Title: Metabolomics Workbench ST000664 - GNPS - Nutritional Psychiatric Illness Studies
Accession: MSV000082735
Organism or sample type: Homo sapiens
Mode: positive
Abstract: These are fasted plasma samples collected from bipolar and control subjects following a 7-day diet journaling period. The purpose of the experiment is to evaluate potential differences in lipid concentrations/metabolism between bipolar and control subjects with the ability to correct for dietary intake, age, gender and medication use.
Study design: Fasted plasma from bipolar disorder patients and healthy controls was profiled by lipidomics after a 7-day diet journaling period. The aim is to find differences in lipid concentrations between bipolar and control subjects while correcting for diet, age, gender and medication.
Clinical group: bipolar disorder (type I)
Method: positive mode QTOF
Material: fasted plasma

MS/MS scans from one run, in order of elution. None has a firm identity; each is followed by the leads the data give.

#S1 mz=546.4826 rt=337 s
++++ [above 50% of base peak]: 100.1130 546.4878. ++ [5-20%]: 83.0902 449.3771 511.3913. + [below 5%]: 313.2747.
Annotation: By mass alone: 100.1130 C6H14N+. Candidate ion formulas, none certain: C35H64NO3+ (score 0.32, explains 48%). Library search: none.

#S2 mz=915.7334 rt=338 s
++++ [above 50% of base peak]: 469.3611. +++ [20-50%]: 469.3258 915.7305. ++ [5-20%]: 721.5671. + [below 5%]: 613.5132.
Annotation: The ion is C58H100NaO6+. This ion alone may not settle the call.

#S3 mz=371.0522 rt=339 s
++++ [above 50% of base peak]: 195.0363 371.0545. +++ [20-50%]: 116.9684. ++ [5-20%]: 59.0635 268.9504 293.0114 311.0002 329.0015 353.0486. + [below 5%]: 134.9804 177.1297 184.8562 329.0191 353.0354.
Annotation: Likely metal adduct ion. Estimated probability 0.78.

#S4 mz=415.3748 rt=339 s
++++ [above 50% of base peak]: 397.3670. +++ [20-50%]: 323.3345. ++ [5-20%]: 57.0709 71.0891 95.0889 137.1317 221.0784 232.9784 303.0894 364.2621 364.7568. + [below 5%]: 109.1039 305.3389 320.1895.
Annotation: Tentatively the lipid MG 22:0 (C25H50O4, [M+H]+). A better scan would help confirm this. Estimated probability 0.54.
Peak formulas, by exact mass: 57.0709 C4H9+ | 137.1317 C10H17+ | 397.3670 C25H49O3+ (loss of H2O)

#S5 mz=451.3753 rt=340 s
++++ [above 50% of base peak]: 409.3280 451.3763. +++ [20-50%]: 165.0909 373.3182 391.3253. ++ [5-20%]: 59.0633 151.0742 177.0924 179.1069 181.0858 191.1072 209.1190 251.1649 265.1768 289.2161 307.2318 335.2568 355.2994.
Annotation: Tentative composition C28H51O4+. A better scan would help confirm this.

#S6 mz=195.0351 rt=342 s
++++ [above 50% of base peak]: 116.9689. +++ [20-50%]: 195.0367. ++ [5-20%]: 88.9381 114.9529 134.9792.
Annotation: Likely inorganic or metal-containing ion. Estimated probability 0.80.

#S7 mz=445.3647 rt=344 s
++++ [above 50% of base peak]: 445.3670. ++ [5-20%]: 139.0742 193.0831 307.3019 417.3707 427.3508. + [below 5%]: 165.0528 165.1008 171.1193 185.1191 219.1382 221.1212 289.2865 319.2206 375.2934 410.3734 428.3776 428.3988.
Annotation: The ion is C29H49O3+. A better scan would help confirm this.

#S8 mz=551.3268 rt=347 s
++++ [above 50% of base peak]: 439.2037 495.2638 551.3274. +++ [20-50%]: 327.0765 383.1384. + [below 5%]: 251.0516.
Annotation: Tentatively bis(2,4-ditert-butylphenyl) phenyl phosphate, CC(C)(C)c1ccc(OP(=O)(Oc2ccccc2)Oc2ccc(C(C)(C)C)cc2C(C)(C)C)c(C(C)(C)C)c1 (C34H47O4P, [M+H]+). Likely class: Organic phosphoric acids and derivatives. Estimated probability 0.55.
Ranked candidates for C34H47O4P [M+H]+: 55% bis(2,4-ditert-butylphenyl) phenyl phosphate, CC(C)(C)c1ccc(OP(=O)(Oc2ccccc2)Oc2ccc(C(C)(C)C)cc2C(C)(C)C)c(C(C)(C)C)c1 | 45% not listed
Peak formulas, by exact mass: 327.0765 C18H16O4P+ | 383.1384 C22H24O4P+ | 439.2037 C26H32O4P+ | 495.2638 C30H40O4P+ (loss of C4H8) | 551.3274 precursor

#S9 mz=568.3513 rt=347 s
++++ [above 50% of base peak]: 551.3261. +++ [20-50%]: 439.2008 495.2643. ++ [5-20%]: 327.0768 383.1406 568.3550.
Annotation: Ion C34H51NO4P+, likely [M+NH4]+ of C34H47O4P; structure open. Estimated probability 0.90.
Ranked candidates for C34H47O4P [M+NH4]+: 22% bis(2,4-ditert-butylphenyl) phenyl phosphate, CC(C)(C)c1ccc(OP(=O)(Oc2ccccc2)Oc2ccc(C(C)(C)C)cc2C(C)(C)C)c(C(C)(C)C)c1 | 12% CC(C)(C)c1ccc(OP(=O)(Oc2ccc(C(C)(C)C)cc2)Oc2ccc(C(C)(C)C)cc2C(C)(C)C)cc1 (in silico) | 66% not listed
Peak formulas, by exact mass: 327.0768 C18H16O4P+ | 383.1406 C22H24O4P+ | 439.2008 C26H32O4P+ | 495.2643 C30H40O4P+ (loss of C4H11N) | 551.3261 C34H48O4P+ (loss of NH3) | 568.3550 precursor

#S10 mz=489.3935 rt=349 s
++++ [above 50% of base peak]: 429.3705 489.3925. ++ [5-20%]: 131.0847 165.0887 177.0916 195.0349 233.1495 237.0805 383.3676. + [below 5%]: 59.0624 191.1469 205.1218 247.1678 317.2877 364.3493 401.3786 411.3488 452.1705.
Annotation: Tentative composition C31H53O4+. A better scan would help confirm this. Estimated probability 0.76.
Peak formulas, by exact mass: 131.0847 C10H11+ | 177.0916 C11H13O2+ | 205.1218 C13H17O2+ | 247.1678 C16H23O2+ | 383.3676 C28H47+ | 401.3786 C28H49O+ (loss of C3H4O3) | 411.3488 C25H47O4+ (loss of C6H6) | 429.3705 C29H49O2+ (loss of C2H4O2) | 489.3925 precursor

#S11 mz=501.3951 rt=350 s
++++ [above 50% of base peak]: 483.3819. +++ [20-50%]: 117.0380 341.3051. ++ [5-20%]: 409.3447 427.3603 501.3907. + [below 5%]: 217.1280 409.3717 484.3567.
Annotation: Candidate ion formulas, none certain: C32H53O4+ (score 0.67, explains 69%). If C32H53O4+: assigned ions: 483.3819 C32H51O3+, 427.3603 C29H47O2+, 409.3447 C29H45O+, 341.3051 C21H41O3+. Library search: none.

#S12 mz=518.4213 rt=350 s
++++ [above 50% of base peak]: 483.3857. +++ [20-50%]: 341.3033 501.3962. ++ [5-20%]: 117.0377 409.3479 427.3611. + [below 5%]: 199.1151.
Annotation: Losses from the precursor: NH3 to 501.3962, H2O + NH3 to 483.3857. Candidate ion formulas, none certain: C29H60NO4S+ (score 0.66, explains 100%); C32H56NO4+ (score 0.34, explains 76%). If C29H60NO4S+: assigned ions: 501.3962 C29H57O4S+, 483.3857 C29H55O3S+, 427.3611 C26H51O2S+, 409.3479 C26H49OS+, 341.3033 C21H41O3+, 117.0377 C5H9OS+. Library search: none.

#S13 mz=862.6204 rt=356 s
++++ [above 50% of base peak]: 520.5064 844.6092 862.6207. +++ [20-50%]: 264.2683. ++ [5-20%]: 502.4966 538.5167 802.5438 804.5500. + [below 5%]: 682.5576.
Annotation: Tentatively the lipid Hex2Cer 34:1;O2 (C46H87NO13, [M+H]+). Estimated probability 0.67.
Peak formulas, by exact mass: 264.2683 C18H34N+ | 502.4966 C34H64NO+ | 520.5064 C34H66NO2+ | 538.5167 C34H68NO3+ | 682.5576 C40H76NO7+ | 804.5500 C42H78NO13+ (loss of C4H10) | 844.6092 C46H86NO12+ (loss of H2O) | 862.6207 precursor

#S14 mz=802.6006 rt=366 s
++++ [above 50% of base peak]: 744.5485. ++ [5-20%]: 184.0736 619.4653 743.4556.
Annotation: Tentative composition C43H85N3O8P+. This ion alone may not settle the call. Estimated probability 0.54.

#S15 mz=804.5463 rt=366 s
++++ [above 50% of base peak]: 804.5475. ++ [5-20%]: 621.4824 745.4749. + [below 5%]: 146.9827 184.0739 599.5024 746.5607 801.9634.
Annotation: Ion C44H80NNaO8P+, likely [M+Na]+ of C44H80NO8P; structure open. Likely class: Glycerophospholipids. Estimated probability 0.74.
Peak formulas, by exact mass: 146.9827 C2H5NaO4P+ | 745.4749 C41H71NaO8P+ (loss of C3H9N) | 804.5475 precursor

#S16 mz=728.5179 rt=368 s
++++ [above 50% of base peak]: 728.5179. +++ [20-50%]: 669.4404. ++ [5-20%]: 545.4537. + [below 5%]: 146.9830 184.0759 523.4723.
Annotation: Tentative composition C38H76NNaO8P+.

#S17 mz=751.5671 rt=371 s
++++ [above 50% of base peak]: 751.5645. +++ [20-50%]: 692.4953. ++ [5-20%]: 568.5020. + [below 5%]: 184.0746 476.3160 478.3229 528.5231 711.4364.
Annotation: Losses from the precursor: C3H9N to 692.4953. Formula: undetermined. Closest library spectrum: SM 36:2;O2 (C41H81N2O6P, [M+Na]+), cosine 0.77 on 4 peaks; too weak to name it.

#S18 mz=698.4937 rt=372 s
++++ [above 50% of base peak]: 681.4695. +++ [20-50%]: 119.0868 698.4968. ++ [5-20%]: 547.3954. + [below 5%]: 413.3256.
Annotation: Tentative composition C42H68NO7+. Estimated probability 0.58.
Ranked candidates for C42H64O7 [M+NH4]+: 14% CCCCCCCCCCCCCCCCCC(=O)OCC(O)C1OC(c2ccc(C)c(C)c2)OC2COC(c3ccc(C)c(C)c3)OC21 | 86% not listed
Peak formulas, by exact mass: 119.0868 C9H11+ | 413.3256 C24H45O5+ | 681.4695 C42H65O7+ (loss of NH3) | 698.4968 precursor

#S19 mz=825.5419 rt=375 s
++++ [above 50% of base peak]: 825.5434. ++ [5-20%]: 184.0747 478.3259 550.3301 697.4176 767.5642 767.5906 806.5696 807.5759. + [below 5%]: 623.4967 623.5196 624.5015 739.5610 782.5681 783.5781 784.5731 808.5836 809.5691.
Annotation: Tentative composition C44H78N2O10P+. A better scan would help confirm this.

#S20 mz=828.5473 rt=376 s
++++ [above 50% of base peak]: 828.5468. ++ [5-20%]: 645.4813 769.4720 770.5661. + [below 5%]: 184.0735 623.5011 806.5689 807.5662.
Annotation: The ion is C46H80NNaO8P+.

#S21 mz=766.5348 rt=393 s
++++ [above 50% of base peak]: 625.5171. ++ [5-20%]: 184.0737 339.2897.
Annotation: The ion is C43H77NO8P+.

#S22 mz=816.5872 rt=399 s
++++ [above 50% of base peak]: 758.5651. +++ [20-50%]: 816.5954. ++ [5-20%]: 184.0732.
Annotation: Probably PC O-40:8, C48H82NO7P, as [M+H]+. Estimated probability 0.73.
Peak formulas, by exact mass: 184.0732 C5H15NO4P+ | 816.5954 precursor

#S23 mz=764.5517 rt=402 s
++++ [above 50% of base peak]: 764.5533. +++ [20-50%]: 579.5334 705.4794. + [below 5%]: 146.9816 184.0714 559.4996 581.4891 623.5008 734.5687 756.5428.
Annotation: Probably PC O-34:3, C42H80NO7P, as [M+Na]+. This ion alone may not settle the call. Estimated probability 0.81.
Peak formulas, by exact mass: 146.9816 C2H5NaO4P+ | 705.4794 C39H71NaO7P+ (loss of C3H9N) | 764.5533 precursor

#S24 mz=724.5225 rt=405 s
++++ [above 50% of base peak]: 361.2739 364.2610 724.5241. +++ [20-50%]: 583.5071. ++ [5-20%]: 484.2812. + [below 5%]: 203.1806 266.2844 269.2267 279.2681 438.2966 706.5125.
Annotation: Tentatively the lipid PE O-36:5 (C41H74NO7P, [M+H]+). Estimated probability 0.59.
Peak formulas, by exact mass: 203.1806 C15H23+ | 266.2844 C18H36N+ | 269.2267 C20H29+ | 279.2681 C19H35O+ | 361.2739 C23H37O3+ | 364.2610 C18H39NO4P+ | 484.2812 C25H43NO6P+ | 583.5071 C39H67O3+ | 706.5125 C41H73NO6P+ (loss of H2O) | 724.5241 precursor

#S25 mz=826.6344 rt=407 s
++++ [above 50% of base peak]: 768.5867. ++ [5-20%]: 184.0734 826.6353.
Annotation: Tentative composition C47H89NO8P+.
Peak formulas, by exact mass: 184.0734 C5H15NO4P+ | 768.5867 C44H83NO7P+ (loss of C3H6O) | 826.6353 precursor
